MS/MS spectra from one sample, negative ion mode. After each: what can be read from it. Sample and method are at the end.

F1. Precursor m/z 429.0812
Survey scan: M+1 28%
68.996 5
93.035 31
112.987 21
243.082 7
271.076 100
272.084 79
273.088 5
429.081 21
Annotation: [M-H]- of C25H18O5S; a weak lead is O=C1C=CC(=C(c2ccc(O)cc2)c2ccccc2S(=O)(=O)Oc2ccccc2)C=C1 or something close to it. (p = 0.51). Observed at 120 s. CE 30.
Peak assignments: m/z 429.081 C25H17O5S- precursor; m/z 272.084 C19H12O2-•; m/z 271.076 C19H11O2-; m/z 243.082 C18H11O-; m/z 93.035 C6H5O-
Possible structures for C25H18O5S [M-H]- (probability): O=C1C=CC(=C(c2ccc(O)cc2)c2ccccc2S(=O)(=O)Oc2ccccc2)C=C1, p=42%; O=S1(=O)OC(c2ccc(O)cc2)(c2ccc(O)cc2)c2cccc(-c3ccccc3)c21 (in silico), p=3%; O=S(=O)(O)c1ccc2c(c1)C(c1ccc(O)cc1)(c1ccc(O)cc1)c1ccccc1-2 (in silico), p=3%; other, p=52%

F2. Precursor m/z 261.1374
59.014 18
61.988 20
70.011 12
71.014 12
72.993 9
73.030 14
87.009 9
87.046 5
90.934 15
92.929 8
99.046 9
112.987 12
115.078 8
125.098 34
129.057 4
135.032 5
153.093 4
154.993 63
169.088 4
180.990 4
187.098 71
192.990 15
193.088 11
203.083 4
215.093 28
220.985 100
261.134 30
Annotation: Best ion formula, uncertain: C12H21O6-. The spectrum may be mixed. Observed at 121 s. CE 30.

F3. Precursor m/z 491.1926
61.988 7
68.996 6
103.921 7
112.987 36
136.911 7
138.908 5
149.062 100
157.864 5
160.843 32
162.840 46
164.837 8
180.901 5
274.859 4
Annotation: Best ion formula, uncertain: C25H31O10-. Observed at 123 s. CE 30.

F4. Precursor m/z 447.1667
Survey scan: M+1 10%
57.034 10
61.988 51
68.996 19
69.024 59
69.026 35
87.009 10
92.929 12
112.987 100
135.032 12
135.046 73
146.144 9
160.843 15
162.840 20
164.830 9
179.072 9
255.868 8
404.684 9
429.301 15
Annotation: Low-mass fragments fit 87.009 C3H3O3-, 57.034 C3H5O-. Observed at 123 s. CE 30.

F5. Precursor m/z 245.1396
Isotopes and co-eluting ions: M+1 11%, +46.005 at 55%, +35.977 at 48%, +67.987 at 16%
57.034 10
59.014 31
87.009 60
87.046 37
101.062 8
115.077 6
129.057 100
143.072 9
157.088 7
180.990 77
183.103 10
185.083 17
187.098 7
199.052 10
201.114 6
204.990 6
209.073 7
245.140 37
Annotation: Best ion formula, uncertain: C12H21O5-. (p = 0.69). Observed at 124 s. CE 30.
Peak assignments: m/z 245.140 C12H21O5- precursor; m/z 201.114 C10H17O4-; m/z 187.098 C9H15O4-; m/z 185.083 C9H13O4-; m/z 183.103 C10H15O3-; m/z 157.088 C8H13O3-; m/z 143.072 C7H11O3-; m/z 129.057 C6H9O3-; m/z 115.077 C6H11O2-; m/z 101.062 C5H9O2-; m/z 87.046 C4H7O2-; m/z 87.009 C3H3O3-; m/z 59.014 C2H3O2-; m/z 57.034 C3H5O-

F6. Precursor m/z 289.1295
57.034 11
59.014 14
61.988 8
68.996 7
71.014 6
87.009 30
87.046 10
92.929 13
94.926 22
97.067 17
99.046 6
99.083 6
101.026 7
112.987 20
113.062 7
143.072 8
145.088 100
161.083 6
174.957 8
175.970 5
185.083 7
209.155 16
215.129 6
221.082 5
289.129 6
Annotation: Best ion formula, uncertain: C13H21O7-. The call may need more than this one scan. (p = 0.81) The spectrum may be mixed. Observed at 124 s. CE 30.
Peak assignments: m/z 289.129 C13H21O7- precursor; m/z 221.082 C12H13O4-; m/z 215.129 C11H19O4-; m/z 185.083 C9H13O4-; m/z 161.083 C7H13O4-; m/z 145.088 C7H13O3-; m/z 143.072 C7H11O3-; m/z 113.062 C6H9O2-; m/z 99.083 C6H11O-; m/z 99.046 C5H7O2-; m/z 97.067 C6H9O-; m/z 87.046 C4H7O2-; m/z 87.009 C3H3O3-; m/z 71.014 C3H3O2-; m/z 59.014 C2H3O2-; m/z 57.034 C3H5O-

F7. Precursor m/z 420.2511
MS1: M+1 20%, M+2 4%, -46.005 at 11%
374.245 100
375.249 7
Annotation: Best ion formula, uncertain: C22H34N3O5-. (p = 0.66). Observed at 128 s. CE 30.
Peak assignments: m/z 374.245 C21H32N3O3-

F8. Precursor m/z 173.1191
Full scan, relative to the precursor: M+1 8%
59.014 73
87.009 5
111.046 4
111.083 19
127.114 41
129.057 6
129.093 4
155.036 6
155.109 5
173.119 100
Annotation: Mass differences fit CH2O2 to 127.114. Low-mass fragments fit 87.009 C3H3O3-, 59.014 C2H3O2-. Observed at 129 s. CE 30.

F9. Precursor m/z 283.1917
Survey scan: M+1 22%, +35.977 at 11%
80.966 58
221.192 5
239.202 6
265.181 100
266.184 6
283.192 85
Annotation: C16H27O4-; most likely C16H28O4 as [M-H]-. No structure assigned. Likely class: Fatty Acyls. (p = 0.89). Observed at 129 s. CE 30.
Peak assignments: m/z 283.192 C16H27O4- precursor; m/z 265.181 C16H25O3-; m/z 239.202 C15H27O2-; m/z 221.192 C15H25O-

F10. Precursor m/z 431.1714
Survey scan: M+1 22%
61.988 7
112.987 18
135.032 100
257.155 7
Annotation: Best ion formula, uncertain: C23H27O8-. This ion alone may not settle the call. Some main peaks are unassigned, so the spectrum may be mixed. Observed at 129 s. CE 30.

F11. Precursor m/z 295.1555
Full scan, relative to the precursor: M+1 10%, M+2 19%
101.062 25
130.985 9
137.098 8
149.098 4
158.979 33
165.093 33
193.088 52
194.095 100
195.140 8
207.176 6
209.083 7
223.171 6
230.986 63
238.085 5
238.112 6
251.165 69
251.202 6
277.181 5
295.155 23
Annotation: C16H23O5-; most likely C16H24O5 as [M-H]-. No structure assigned. (p = 0.77). Observed at 132 s. CE 30.
Peak assignments: m/z 295.155 C16H23O5- precursor; m/z 251.165 C15H23O3-; m/z 223.171 C14H23O2-; m/z 209.083 C11H13O4-; m/z 207.176 C14H23O-; m/z 195.140 C12H19O2-; m/z 194.095 C11H14O3-•; m/z 193.088 C11H13O3-; m/z 165.093 C10H13O2-; m/z 149.098 C10H13O-; m/z 137.098 C9H13O-; m/z 101.062 C5H9O2-

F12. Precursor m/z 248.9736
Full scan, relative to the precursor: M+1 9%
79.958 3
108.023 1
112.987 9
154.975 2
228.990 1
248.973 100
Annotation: Likely inorganic or metal-containing ion. (p = 0.65). Observed at 132 s. CE 30.

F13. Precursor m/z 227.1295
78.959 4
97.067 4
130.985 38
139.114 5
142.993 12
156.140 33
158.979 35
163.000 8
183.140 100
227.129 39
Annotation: Best ion formula, uncertain: C12H19O4-. The spectrum may be mixed. Observed at 132 s. CE 30.

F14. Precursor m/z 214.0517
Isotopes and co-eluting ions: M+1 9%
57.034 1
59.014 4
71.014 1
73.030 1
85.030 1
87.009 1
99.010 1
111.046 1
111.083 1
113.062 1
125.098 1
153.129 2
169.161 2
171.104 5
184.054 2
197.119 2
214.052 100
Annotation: Low-mass fragments fit 73.030 C3H5O2-, 59.014 C2H3O2-, 57.034 C3H5O-. Observed at 133 s. CE 30.

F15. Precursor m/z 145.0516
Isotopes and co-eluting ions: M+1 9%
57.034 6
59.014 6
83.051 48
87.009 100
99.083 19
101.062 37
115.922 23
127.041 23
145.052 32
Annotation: Best ion formula, uncertain: C6H9O4-. (p = 0.90). Observed at 135 s. CE 30.
Peak assignments: m/z 145.052 C6H9O4- precursor; m/z 127.041 C6H7O3-; m/z 101.062 C5H9O2-; m/z 87.009 C3H3O3-; m/z 83.051 C5H7O-; m/z 59.014 C2H3O2-; m/z 57.034 C3H5O-

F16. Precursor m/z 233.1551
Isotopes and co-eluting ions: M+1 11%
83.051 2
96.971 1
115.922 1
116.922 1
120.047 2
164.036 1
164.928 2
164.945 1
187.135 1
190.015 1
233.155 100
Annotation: Best ion formula, uncertain: C15H21O2-. This scan alone may not settle the call. Observed at 138 s. CE 30.

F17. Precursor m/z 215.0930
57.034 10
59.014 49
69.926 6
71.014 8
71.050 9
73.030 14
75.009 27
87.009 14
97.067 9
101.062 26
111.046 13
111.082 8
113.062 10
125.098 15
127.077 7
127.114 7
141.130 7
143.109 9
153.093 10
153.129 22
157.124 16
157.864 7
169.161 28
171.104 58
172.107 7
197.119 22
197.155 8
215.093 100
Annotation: Best ion formula, uncertain: C10H15O5-. (p = 0.84) The spectrum may be mixed. Observed at 141 s. CE 30.
Peak assignments: m/z 215.093 C10H15O5- precursor; m/z 171.104 C9H15O3-; m/z 153.093 C9H13O2-; m/z 143.109 C8H15O2-; m/z 127.114 C8H15O-; m/z 127.077 C7H11O2-; m/z 125.098 C8H13O-; m/z 113.062 C6H9O2-; m/z 111.082 C7H11O-; m/z 111.046 C6H7O2-; m/z 101.062 C5H9O2-; m/z 97.067 C6H9O-; m/z 87.009 C3H3O3-; m/z 75.009 C2H3O3-; m/z 73.030 C3H5O2-; m/z 71.050 C4H7O-; m/z 71.014 C3H3O2-; m/z 59.014 C2H3O2-; m/z 57.034 C3H5O-

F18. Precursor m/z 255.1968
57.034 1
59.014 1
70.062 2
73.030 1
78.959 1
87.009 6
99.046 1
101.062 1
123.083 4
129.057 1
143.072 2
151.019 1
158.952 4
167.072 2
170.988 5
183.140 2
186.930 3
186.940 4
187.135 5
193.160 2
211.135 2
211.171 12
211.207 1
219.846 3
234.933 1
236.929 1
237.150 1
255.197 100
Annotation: Mass differences fit C5H8 to 187.135. Formula candidates: C15H27O3- (score 0.83, explains 44%). If right, neutral C15H28O3, [M-H]-. If C15H27O3-: fragment formulas: 211.207 C14H27O-, 211.171 C13H23O2-, 211.135 C12H19O3-, 193.160 C13H21O-, 187.135 C10H19O3-, 183.140 C11H19O2-, 143.072 C7H11O3-, 129.057 C6H9O3-, 87.009 C3H3O3-, 73.030 C3H5O2-, 59.014 C2H3O2-, 57.034 C3H5O-. The spectrum may be mixed. Observed at 142 s. CE 30.

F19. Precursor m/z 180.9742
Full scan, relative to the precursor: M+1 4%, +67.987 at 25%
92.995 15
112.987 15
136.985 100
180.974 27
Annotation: Likely inorganic or metal-containing ion. (p = 0.80). Observed at 144 s. CE 30.

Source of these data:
Sample origin: Homo sapiens
Acquired on: Thermo Q Exactive Orbitrap
This injection: material: pancreatic cancer cells; extract: methanol/MTBE/water lipid extraction (upper MTBE phase); strain: MiaPaCa-2; chromatography: Reversed phase; Cadenza CD-C18 HPLC column (3.0 μm) 2.0 mm i.d. x 150 mm length (Imtakt, CD025)
Project: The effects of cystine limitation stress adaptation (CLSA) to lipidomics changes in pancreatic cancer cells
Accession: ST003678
